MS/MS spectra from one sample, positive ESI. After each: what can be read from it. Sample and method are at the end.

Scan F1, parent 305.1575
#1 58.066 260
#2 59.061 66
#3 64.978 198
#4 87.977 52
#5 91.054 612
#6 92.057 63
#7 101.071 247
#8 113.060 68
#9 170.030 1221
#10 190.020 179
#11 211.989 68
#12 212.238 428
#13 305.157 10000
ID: The ion is C12H26NaO7+. Another ion of the same compound would help confirm this. Observed at 425 s.

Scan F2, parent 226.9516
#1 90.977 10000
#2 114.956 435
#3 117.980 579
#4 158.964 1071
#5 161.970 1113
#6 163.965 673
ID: Reads as inorganic or metal-containing ion. Observed at 428 s.

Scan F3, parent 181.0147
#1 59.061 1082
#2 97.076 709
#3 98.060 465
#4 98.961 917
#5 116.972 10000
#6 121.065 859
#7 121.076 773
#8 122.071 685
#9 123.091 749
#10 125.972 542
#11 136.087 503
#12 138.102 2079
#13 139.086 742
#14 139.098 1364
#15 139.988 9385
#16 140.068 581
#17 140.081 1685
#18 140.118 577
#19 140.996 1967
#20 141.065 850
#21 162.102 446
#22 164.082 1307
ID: Likely nickel adduct ion: NiC6H9N3+. Observed at 414 s.

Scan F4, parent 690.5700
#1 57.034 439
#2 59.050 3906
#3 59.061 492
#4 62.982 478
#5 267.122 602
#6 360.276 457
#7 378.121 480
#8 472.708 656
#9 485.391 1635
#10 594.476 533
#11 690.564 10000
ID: Small ions: 59.061 C2H7N2+, 59.050 C3H7O+, 57.034 C3H5O+. Formula: undetermined. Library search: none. Observed at 424 s.

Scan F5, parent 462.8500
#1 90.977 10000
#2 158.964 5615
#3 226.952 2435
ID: Likely salt cluster ion: C4H8O10Cl2Na6K+. Observed at 427 s.

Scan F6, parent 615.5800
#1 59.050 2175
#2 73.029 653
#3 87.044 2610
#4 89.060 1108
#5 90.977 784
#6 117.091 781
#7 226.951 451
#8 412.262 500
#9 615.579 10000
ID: Reads as inorganic or metal-containing ion. Observed at 417 s.

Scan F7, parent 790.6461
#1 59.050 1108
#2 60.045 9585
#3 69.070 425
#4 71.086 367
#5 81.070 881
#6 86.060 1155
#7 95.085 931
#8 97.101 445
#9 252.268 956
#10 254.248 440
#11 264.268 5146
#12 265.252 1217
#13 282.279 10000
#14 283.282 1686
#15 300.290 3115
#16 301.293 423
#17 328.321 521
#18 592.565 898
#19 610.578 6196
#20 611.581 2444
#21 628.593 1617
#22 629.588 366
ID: Losses from the precursor: C6H10O5 to 628.593. Small ions: 95.085 C7H11+, 86.060 C4H8NO+, 81.070 C6H9+, 60.045 C2H6NO+, 59.050 C3H7O+. Formula: undetermined. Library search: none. Observed at 412 s.

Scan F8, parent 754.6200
#1 59.050 594 (C3H7O+)
#2 94.065 584 (C6H8N+)
#3 121.101 310
#4 250.253 724 (C17H32N+)
#5 262.253 10000 (C18H32N+)
#6 263.255 1489
#7 280.264 1035 (C18H34NO+)
#8 574.554 608 (C38H72NO2+)
ID: Tentatively the lipid HexCer 38:2;O2 (C44H83NO8, [M+H]+). Observed at 415 s.

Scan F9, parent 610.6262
#1 71.086 315
#2 281.295 3770 (C18H37N2+)
#3 282.278 9932 (C18H36NO+)
#4 283.257 362
#5 283.287 1598
#6 299.305 3203 (C18H39N2O+)
#7 300.309 320
#8 309.326 4072 (C20H41N2+)
#9 310.309 10000 (C20H40NO+)
#10 311.314 1949
#11 327.337 2864 (C20H43N2O+)
#12 328.341 301
#13 565.567 3311 (C36H73N2O2+ (loss of C2H7N))
#14 566.569 1400
ID: Best ion formula, uncertain: C38H80N3O2+. Another ion of the same compound would help confirm this. Observed at 425 s.

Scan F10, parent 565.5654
#1 82.066 309
#2 90.978 554
#3 158.964 563
#4 226.952 835
#5 250.253 652 (C17H32N+)
#6 262.253 7466 (C18H32N+)
#7 263.256 2106
#8 264.268 810 (C18H34N+)
#9 280.263 721 (C18H34NO+)
#10 281.295 3125 (C18H37N2+)
#11 282.278 10000 (C18H36NO+)
#12 283.282 1741
#13 299.305 2413 (C18H39N2O+)
#14 300.308 422
#15 309.326 2898 (C20H41N2+)
#16 310.309 9331 (C20H40NO+)
#17 311.313 1793
#18 327.337 1976 (C20H43N2O+)
#19 328.341 357
#20 565.568 922 (C36H73N2O2+ precursor)
ID: [M+H]+ of C36H72N2O2; a weak lead is N-[2-(hexadecanoylamino)ethyl]octadecanamide, CCCCCCCCCCCCCCCCCC(=O)NCCNC(=O)CCCCCCCCCCCCCCC or something close to it. This scan alone may not settle the call. Observed at 425 s.
Chance of each structure for C36H72N2O2 [M+H]+: 69% N-[2-(hexadecanoylamino)ethyl]octadecanamide, CCCCCCCCCCCCCCCCCC(=O)NCCNC(=O)CCCCCCCCCCCCCCC | 31% something else

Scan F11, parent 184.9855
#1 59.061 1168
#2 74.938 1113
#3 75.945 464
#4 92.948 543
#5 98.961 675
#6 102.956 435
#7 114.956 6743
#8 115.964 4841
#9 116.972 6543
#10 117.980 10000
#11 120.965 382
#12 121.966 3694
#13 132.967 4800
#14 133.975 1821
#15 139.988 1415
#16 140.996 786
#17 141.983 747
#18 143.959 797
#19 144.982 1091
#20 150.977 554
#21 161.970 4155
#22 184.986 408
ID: Reads as inorganic or metal-containing ion. Observed at 418 s.

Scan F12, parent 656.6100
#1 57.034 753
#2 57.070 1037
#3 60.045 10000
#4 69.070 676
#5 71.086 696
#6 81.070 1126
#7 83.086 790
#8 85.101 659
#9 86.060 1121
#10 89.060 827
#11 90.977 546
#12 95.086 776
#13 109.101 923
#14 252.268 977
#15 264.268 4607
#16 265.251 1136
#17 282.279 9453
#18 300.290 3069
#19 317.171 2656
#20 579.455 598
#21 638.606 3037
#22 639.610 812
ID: Small ions: 109.101 C8H13+, 95.086 C7H11+, 89.060 C4H9O2+, 86.060 C4H8NO+, 85.101 C6H13+, 83.086 C6H11+, 81.070 C6H9+, 71.086 C5H11+, 69.070 C5H9+, 60.045 C2H6NO+, 57.070 C4H9+, 57.034 C3H5O+. Formula: undetermined. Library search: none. Observed at 417 s.

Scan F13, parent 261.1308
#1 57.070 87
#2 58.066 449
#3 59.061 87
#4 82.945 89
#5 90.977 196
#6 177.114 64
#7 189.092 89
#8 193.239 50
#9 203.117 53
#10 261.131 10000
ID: The ion is C10H22NaO6+. Another ion of the same compound would help confirm this. Observed at 426 s.

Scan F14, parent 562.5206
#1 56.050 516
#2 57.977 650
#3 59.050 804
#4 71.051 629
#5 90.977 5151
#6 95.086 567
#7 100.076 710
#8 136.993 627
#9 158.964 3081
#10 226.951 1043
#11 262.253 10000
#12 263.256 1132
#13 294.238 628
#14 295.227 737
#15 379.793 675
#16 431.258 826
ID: Tentatively the lipid Cer 36:3;O2 (C36H67NO3, [M+H]+). Observed at 414 s.

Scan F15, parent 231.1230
#1 83.061 2090 (C4H7N2+)
#2 84.044 163
#3 87.977 2115
#4 90.977 1431
#5 104.008 2129
#6 105.003 454
#7 107.060 1262 (C6H7N2+)
#8 121.972 534
#9 124.087 163
#10 147.014 186
#11 148.087 2413 (C8H10N3+ (loss of C4H5NO))
#12 149.071 3386 (C8H9N2O+ (loss of C4H6N2))
#13 150.066 4297 (C7H8N3O+ (loss of C5H7N))
#14 162.998 1898
#15 165.962 833
#16 167.962 188
#17 173.030 150
#18 189.114 1548 (C10H13N4+ (loss of C2H2O))
#19 190.058 176
#20 190.097 2837 (C10H12N3O+ (loss of C2H3N))
#21 190.133 161
#22 231.123 10000 (C12H15N4O+ precursor)
ID: Best ion formula, uncertain: C12H15N4O+. The call may need more than this one scan. Observed at 433 s.

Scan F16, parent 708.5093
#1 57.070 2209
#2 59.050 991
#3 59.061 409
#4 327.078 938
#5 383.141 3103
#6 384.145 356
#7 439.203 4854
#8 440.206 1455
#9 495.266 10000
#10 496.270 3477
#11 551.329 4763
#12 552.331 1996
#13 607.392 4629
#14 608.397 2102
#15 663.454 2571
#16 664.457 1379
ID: Losses from the precursor: C2H7N to 663.454. Small ions: 59.050 C3H7O+, 57.070 C4H9+. Tentative formulas, best first: C37H76NO7P2+ (88% of fragment height). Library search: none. Observed at 432 s.

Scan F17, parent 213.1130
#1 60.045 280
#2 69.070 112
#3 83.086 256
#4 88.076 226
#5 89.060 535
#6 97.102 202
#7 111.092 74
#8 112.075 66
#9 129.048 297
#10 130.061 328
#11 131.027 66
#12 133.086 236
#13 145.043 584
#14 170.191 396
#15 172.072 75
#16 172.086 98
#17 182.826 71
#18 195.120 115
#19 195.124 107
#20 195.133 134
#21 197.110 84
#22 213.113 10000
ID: Best ion formula, uncertain: C12H13N4+. Another ion of the same compound would help confirm this. Observed at 418 s.

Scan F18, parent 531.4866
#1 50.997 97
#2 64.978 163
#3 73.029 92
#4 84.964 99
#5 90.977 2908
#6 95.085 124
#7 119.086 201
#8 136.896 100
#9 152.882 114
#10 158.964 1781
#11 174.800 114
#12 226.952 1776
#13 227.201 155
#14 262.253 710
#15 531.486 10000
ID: The ion is C32H64N2NaO2+. Another ion of the same compound would help confirm this. Observed at 416 s.

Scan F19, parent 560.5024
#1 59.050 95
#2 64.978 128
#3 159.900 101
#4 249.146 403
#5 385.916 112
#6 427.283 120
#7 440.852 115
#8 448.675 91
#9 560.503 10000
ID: The ion is C34H67NNaO3+. Another ion of the same compound would help confirm this. Observed at 416 s.

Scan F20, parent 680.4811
#1 57.070 3284 (C4H9+)
#2 59.061 562
#3 60.045 341
#4 87.044 304
#5 147.117 330
#6 327.078 1298 (C18H16O4P+)
#7 328.080 303
#8 334.830 304
#9 383.141 4214 (C22H24O4P+)
#10 384.143 1025
#11 439.204 5645 (C26H32O4P+)
#12 440.206 1508
#13 495.266 10000 (C30H40O4P+)
#14 496.270 2235
#15 551.329 2427 (C34H48O4P+)
#16 552.332 862
#17 607.392 3799 (C38H56O4P+ (loss of C4H11N))
#18 608.394 1327
#19 663.457 1901 (C42H64O4P+ (loss of NH3))
#20 664.460 585
ID: [M+NH4]+ of C42H63O4P, probably Tris(2,4-di-tert-butylphenyl)phosphate, CC(C)(C)c1ccc(OP(=O)(Oc2ccc(C(C)(C)C)cc2C(C)(C)C)Oc2ccc(C(C)(C)C)cc2C(C)(C)C)c(C(C)(C)C)c1. Class: Organic phosphoric acids and derivatives. Observed at 429 s.
Chance of each structure for C42H63O4P [M+NH4]+: 85% Tris(2,4-di-tert-butylphenyl)phosphate, CC(C)(C)c1ccc(OP(=O)(Oc2ccc(C(C)(C)C)cc2C(C)(C)C)Oc2ccc(C(C)(C)C)cc2C(C)(C)C)c(C(C)(C)C)c1 | 15% something else

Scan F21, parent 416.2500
#1 64.978 544
#2 73.029 7974 (C3H5O2+)
#3 80.948 548
#4 87.044 398
#5 89.060 10000 (C4H9O2+)
#6 119.085 4490 (C9H11+)
#7 133.086 6079 (C6H13O3+)
#8 134.089 423
#9 135.080 443 (C9H11O+)
#10 177.112 1816 (C8H17O4+)
#11 321.020 304
#12 349.183 469
#13 371.227 1771 (C16H35O9+ (loss of CH3NO))
ID: Likely formula C17H34O10 ([M+NH4]+, ion C17H38NO10+). Class: Carboxylic acids and derivatives. Observed at 416 s.
Chance of each structure for C17H34O10 [M+NH4]+: 21% O=COCCOCCOCCOCCOCCOCCOCCOCCO (in silico) | 79% something else

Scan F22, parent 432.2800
#1 87.044 847 (C4H7O2+)
#2 89.060 10000 (C4H9O2+)
#3 90.063 412
#4 90.977 2156
#5 119.085 1351 (C9H11+)
#6 133.086 6382 (C6H13O3+)
#7 134.090 370
#8 135.080 428 (C9H11O+)
#9 158.964 1344
#10 177.112 1548 (C8H17O4+)
#11 226.951 1194
#12 415.255 1326 (C18H39O10+ (loss of NH3))
ID: [M+NH4]+ of C18H38O10, probably Nonaethylene glycol, OCCOCCOCCOCCOCCOCCOCCOCCOCCO. Class: Organooxygen compounds. Observed at 420 s.
Chance of each structure for C18H38O10 [M+NH4]+: 85% Nonaethylene glycol, OCCOCCOCCOCCOCCOCCOCCOCCOCCO | 15% something else

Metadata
Species: Homo sapiens
Acquired on: Q Exactive
Extract: ethanol-water (9:1)
Material: feces
Time: day 1
Method: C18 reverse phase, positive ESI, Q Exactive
